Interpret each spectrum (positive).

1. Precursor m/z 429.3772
429.378	999	C29H49O2+ (precursor)
411.367	238	C29H47O+
175.114	113
412.368	98
393.354	77	C29H45+
121.102	71	C9H13+
133.102	70	C10H13+
123.120	66
201.132	64
95.086	60	C7H11+
145.104	60
159.117	56	C12H15+
161.136	46
147.119	43	C11H15+
109.102	42	C8H13+
157.102	40	C12H13+
163.148	39	C12H19+
135.083	38
97.101	36	C7H13+
135.117	36	C10H15+
211.152	36
394.361	35
Call: [M+H]+ of C29H48O2; a weak lead is CCC(CCC(C)C1CCC2C3C(=O)C=C4CC(O)CCC4(C)C3CCC12C)C(C)C or something close to it. Estimated probability 0.51. Retention 562 s.
Structure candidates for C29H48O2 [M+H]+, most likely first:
- CCC(CCC(C)C1CCC2C3C(=O)C=C4CC(O)CCC4(C)C3CCC12C)C(C)C: 0.35
- CCC(CCC(C)C1CCC2C3C(C=O)=C4CC(O)CCC4(C)C3CCC12C)C(C)C: 0.07
- Stigmastane-3,6-dione, CCC(CCC(C)C1CCC2C3CC(=O)C4CC(=O)CCC4(C)C3CCC12C)C(C)C: 0.05
- something else: 0.53

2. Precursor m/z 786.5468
786.545	999	C44H78NNaO7P+ (precursor)
117.093	18	C6H13O2+
447.294	17
505.342	15
737.506	12
621.435	11
563.376	11
175.134	10	C9H19O3+
389.253	9
157.125	9
186.124	8	C11H17NNa+
680.471	8
99.082	7	C6H11O+
233.176	7	C12H25O4+
215.144	6	C15H19O+
331.211	6
157.101	6	C12H13+
679.463	5
313.200	5
337.099	5
445.282	5	C25H43NaO3P+
Call: A weak lead: PC O-36:6, C44H78NO7P, [M+Na]+. This ion alone may not settle the call. Estimated probability 0.67. Retention 574 s.

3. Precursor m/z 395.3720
145.104	999
159.118	933	C12H15+
395.371	701	C29H47+ (precursor)
147.119	573	C11H15+
133.104	456
157.104	256
199.151	254
95.088	235
213.165	204	C16H21+
173.133	201	C13H17+
107.087	188	C8H11+
161.134	186	C12H17+
117.072	183
119.087	179	C9H11+
109.103	172	C8H13+
105.072	161
241.194	150	C18H25+
187.149	128	C14H19+
131.087	127	C10H11+
143.086	124	C11H11+
185.136	122
163.149	115	C12H19+
Call: Ion formula probably C29H47+. A better scan would help confirm this. Estimated probability 0.84. Retention 552 s.
Structure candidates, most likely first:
- Ikshusterol, CCC(CCC(C)C1CCC2C3C(O)C=C4CC(O)CCC4(C)C3CCC12C)C(C)C as [M+H-2H2O]+: 0.13
- Stigmast-4-ene-3,6-diol, CCC(CCC(C)C1CCC2C3CC(O)C4=CC(O)CCC4(C)C3CCC12C)C(C)C as [M+H-2H2O]+: 0.03
- CCC(CCC(C)C1CCC2C3C=CC4=CC=CCC4(C)C3CCC12C)C(C)C as [M+H]+: 0.03
- something else: 0.81

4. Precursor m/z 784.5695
447.299	999
621.426	692
175.137	686
505.341	634
117.091	611	C6H13O2+
389.254	572	C24H37O2S+
157.124	522	C9H17O2+
186.125	413
737.518	391
115.077	363	C6H11O2+
725.495	310	C41H74O6PS+
563.376	304
679.472	301
313.199	285
337.103	285
331.213	273
726.163	223
506.341	220
387.247	215
Call: Ion formula probably C44H83NO6PS+. A better scan would help confirm this. Estimated probability 0.63. Retention 577 s.

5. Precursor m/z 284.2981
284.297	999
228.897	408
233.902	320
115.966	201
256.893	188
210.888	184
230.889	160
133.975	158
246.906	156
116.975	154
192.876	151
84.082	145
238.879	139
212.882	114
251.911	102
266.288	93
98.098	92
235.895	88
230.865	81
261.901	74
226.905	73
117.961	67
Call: Reads as inorganic or metal-containing ion. Estimated probability 0.80. Retention 559 s.

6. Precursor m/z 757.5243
757.524	999	C42H75N2NaO6P+ (precursor)
621.425	13
505.339	12
679.473	10
389.257	10
755.461	9
117.094	9
737.504	9
447.300	9
563.381	9
175.133	8	C9H19O3+
186.125	8	C11H17NNa+
680.470	8
755.567	8
622.438	7
99.082	6	C6H11O+
448.304	5
445.242	5
331.211	5
Call: Ion formula probably C42H75N2NaO6P+. This ion alone may not settle the call. Estimated probability 0.87. Retention 564 s.

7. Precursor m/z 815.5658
815.567	999	C46H81NaO8P+ (precursor)
337.111	22
157.105	19
621.427	19
795.554	19
505.339	19	C28H51NaO4P+
175.133	18	C9H19O3+
447.293	16
563.384	14
679.458	14
186.125	13
117.093	13	C6H13O2+
389.257	11
737.506	11	C40H75NaO8P+
467.822	8
738.506	8
554.373	8
561.371	8
796.552	8
313.203	8
Call: Ion formula probably C46H81NaO8P+. This ion alone may not settle the call. Estimated probability 0.53. Retention 585 s.

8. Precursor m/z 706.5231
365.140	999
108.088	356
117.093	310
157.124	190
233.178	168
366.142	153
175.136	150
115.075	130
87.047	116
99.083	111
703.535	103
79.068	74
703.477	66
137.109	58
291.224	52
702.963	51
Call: By mass alone: 137.109 C8H13N2+, 117.093 C6H13O2+. No formula scored well. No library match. Retention 551 s.

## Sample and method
Sample origin: Homo sapiens
Instrument: maXis
Preparation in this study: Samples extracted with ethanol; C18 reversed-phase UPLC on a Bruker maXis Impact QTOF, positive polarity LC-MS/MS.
Clinical group: healthy late preterm infant
Method: C18 RP-UPLC maXis Impact positive mode
Material: skin swab
